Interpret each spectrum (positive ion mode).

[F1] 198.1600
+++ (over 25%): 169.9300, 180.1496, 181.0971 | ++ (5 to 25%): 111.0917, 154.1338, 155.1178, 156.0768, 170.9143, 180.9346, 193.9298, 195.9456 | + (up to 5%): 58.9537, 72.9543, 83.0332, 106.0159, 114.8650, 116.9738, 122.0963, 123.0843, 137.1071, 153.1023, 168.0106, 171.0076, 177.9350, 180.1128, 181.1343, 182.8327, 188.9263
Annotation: The ion is C10H20N3O+. Much of the strong signal is not assigned to this ion. Retention time: 11.1 min.

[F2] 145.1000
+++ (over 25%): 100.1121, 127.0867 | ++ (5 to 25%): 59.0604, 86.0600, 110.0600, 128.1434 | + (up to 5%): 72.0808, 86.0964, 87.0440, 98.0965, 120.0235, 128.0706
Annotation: No confident formula. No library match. Retention time: 10.7 min.

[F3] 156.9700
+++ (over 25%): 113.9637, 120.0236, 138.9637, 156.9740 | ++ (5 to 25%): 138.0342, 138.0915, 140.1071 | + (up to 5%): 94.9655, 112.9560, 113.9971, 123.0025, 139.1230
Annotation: Likely inorganic or metal-containing ion. This scan alone may not settle the call. Retention time: 8.3 min.

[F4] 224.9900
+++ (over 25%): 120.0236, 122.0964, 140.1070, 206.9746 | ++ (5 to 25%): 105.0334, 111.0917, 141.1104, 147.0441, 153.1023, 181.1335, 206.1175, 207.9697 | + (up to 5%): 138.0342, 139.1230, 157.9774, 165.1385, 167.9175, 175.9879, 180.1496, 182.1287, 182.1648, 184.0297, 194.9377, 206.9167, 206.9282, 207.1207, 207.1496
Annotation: No confident formula. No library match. Retention time: 9.0 min.

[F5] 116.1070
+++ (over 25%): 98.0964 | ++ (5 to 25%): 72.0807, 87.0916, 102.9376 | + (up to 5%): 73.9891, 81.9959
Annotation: The ion is C6H14NO+. This scan alone may not settle the call. Retention time: 7.6 min.
Peak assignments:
72.0807: C4H10N+ (C2H4O lost)
98.0964: C6H12N+ (H2O lost)

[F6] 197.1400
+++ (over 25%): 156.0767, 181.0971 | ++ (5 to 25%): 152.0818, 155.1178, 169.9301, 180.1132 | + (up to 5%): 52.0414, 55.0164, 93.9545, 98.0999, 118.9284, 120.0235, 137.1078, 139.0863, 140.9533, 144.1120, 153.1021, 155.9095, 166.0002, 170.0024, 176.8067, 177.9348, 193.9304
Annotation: Neutral losses: NH3 to 180.1132, C2H7N to 152.0818. No confident formula. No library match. Retention time: 10.5 min.

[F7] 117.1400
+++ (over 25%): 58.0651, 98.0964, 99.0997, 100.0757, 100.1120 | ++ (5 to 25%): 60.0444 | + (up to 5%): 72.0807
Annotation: Likely formula C6H16N2 ([M+H]+, ion C6H17N2+). Much of the strong signal is not assigned to this ion. Retention time: 10.1 min.

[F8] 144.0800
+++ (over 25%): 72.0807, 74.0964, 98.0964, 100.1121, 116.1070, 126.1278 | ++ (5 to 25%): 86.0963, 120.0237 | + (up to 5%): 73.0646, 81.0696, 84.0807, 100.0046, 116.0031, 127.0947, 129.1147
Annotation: No confident formula. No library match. Retention time: 10.2 min.

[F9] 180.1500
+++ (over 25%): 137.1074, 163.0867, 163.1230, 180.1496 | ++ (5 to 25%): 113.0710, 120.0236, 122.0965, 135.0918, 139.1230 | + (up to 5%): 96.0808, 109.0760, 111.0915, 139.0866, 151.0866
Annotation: Likely formula C10H17N3 ([M+H]+, ion C10H18N3+). Retention time: 10.4 min.
Peak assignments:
109.0760: C6H9N2+ (C4H9N lost)
122.0965: C8H12N+ (C2H6N2 lost)
135.0918: C8H11N2+ (C2H7N lost)
137.1074: C8H13N2+ (C2H5N lost)
139.1230: C8H15N2+ (C2H3N lost)
163.1230: C10H15N2+ (NH3 lost)
180.1496: C10H18N3+ precursor

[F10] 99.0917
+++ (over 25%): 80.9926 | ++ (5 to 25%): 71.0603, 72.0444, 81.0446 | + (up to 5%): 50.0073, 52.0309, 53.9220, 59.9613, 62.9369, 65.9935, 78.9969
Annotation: Neutral losses: C2H4 to 71.0603. Small ions: 71.0603 C3H7N2+. No confident formula. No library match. Retention time: 7.6 min.

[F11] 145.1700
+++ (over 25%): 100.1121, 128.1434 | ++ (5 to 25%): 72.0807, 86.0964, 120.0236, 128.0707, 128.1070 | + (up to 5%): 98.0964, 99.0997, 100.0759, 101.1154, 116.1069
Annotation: Tentative composition C8H21N2+. This spectrum alone may not be enough to confirm it. Retention time: 10.4 min.
Peak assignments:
72.0807: C4H10N+ (C4H11N lost)
86.0964: C5H12N+ (C3H9N lost)
100.1121: C6H14N+ (C2H7N lost)
128.1434: C8H18N+ (NH3 lost)

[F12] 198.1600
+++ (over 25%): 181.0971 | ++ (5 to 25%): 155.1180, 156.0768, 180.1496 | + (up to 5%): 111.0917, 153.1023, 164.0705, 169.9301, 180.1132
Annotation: The ion is C10H20N3O+. Much of the strong signal is not assigned to this ion. Retention time: 10.4 min.

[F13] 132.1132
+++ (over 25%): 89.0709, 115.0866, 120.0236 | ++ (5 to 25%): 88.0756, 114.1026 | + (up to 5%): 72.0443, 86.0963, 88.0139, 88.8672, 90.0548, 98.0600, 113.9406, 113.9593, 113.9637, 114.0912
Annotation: Likely formula C5H13N3O ([M+H]+, ion C5H14N3O+). Class: Carboxylic acids and derivatives. Retention time: 9.6 min.
Peak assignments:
88.0756: C4H10NO+ (CH4N2 lost)
89.0709: C3H9N2O+ (C2H5N lost)
114.1026: C5H12N3+ (H2O lost)
115.0866: C5H11N2O+ (NH3 lost)

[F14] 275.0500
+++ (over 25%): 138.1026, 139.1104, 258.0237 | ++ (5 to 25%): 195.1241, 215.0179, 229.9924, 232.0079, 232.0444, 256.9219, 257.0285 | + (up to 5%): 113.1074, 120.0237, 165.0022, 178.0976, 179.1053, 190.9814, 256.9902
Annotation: Neutral losses: NH3 to 258.0237, HNCO to 232.0444, C2H7N to 229.9924. No confident formula. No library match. Retention time: 10.2 min.

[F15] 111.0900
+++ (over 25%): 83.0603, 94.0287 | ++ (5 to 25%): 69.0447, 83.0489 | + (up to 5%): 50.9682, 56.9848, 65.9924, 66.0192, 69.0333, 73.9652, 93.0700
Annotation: Small ions: 83.0603 C4H7N2+, 69.0447 C3H5N2+. No confident formula. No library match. Retention time: 9.3 min.

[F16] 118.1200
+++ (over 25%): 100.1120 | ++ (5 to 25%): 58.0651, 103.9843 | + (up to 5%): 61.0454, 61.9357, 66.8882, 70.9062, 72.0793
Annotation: Small ions: 58.0651 C3H8N+. No confident formula. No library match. Retention time: 12.5 min.

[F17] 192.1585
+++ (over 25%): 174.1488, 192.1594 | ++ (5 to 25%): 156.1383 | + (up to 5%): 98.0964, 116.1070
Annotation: Tentatively Triisopropanolamine, CC(O)CN(CC(C)O)CC(C)O or a related isomer (C9H21NO3, [M+H]+). Class: Organonitrogen compounds. Retention time: 10.1 min.
Peak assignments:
156.1383: C9H18NO+ (2 H2O lost)
174.1488: C9H20NO2+ (H2O lost)
192.1594: C9H22NO3+ precursor
Structure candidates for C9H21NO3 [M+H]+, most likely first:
Triisopropanolamine, CC(O)CN(CC(C)O)CC(C)O: 26%
something else: 74%

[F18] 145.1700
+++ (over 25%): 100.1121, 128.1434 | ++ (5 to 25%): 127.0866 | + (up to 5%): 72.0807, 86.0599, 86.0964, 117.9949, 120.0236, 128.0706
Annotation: Likely formula C8H20N2 ([M+H]+, ion C8H21N2+). Class: Organonitrogen compounds. This scan alone may not settle the call. Retention time: 11.2 min.
Peak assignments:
100.1121: C6H14N+ (C2H7N lost)
128.1434: C8H18N+ (NH3 lost)

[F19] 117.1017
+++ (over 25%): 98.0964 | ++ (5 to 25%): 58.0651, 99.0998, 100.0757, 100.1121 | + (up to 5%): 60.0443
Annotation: Likely formula C5H12N2O ([M+H]+, ion C5H13N2O+). Much of the strong signal is not assigned to this ion. Retention time: 10.0 min.

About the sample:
Source given for the study: environmental samples
Acquired on: LTQ Orbitrap Velos Pro
Treatment: DBNPA biocide
Time: day 28
Material: stream water
Health: hydraulic fracturing impacted
Setting: Laurel stream
Microcosm type: abiotic
Project: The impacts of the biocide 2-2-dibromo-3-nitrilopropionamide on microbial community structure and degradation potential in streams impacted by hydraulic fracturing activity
